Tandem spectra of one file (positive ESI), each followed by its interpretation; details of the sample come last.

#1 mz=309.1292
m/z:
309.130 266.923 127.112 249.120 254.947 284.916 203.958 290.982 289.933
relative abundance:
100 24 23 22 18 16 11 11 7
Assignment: Tentative composition C14H22NaO6+. Another ion of the same compound would help confirm this. RT = 0.9 min

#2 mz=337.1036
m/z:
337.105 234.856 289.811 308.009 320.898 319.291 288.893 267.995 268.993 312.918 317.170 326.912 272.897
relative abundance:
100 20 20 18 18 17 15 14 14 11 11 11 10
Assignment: Tentative composition C18H18NaO5+. Another ion of the same compound would help confirm this. Much of the strong signal is not assigned to this ion. RT = 0.9 min

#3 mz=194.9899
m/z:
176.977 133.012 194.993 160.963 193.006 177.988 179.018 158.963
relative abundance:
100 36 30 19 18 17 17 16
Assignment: Tentative composition C6H4NaO6+. This scan alone may not settle the call. RT = 1.1 min

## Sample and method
MS platform: maXis
Study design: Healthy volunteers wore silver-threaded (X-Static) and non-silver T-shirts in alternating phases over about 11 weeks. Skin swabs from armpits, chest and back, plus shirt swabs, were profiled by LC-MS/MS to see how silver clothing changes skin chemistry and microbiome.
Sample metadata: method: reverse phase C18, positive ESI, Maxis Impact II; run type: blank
Dataset: Lululemon clothes study
